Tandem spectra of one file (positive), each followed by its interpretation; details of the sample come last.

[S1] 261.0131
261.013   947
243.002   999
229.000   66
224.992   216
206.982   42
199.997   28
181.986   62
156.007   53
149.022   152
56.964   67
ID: Reads as metal adduct ion. It comes off at 2.4 min.

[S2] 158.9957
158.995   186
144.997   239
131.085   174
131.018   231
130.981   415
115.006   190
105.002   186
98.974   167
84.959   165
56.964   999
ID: Losses from the precursor: CO2 to 115.006, C2H4O2 to 98.974. It comes off at 2.4 min.

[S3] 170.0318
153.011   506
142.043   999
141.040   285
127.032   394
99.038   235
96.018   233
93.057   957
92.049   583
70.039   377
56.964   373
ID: Fragments with one fitting formula: 96.018 C3H2N3O+, 70.039 C2H4N3+. It comes off at 2.4 min.

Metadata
Organism or sample type: Homo sapiens
Instrument: Orbitrap Fusion Lumos
Study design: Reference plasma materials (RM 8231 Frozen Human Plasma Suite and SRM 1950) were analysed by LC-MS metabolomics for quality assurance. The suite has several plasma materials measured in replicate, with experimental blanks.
Extract: cold ethanol protein precipitation
Material: plasma (NIST RM 8231 suite)
Group: suite 1 material B
Method: C18 HSS T3, positive mode
Title: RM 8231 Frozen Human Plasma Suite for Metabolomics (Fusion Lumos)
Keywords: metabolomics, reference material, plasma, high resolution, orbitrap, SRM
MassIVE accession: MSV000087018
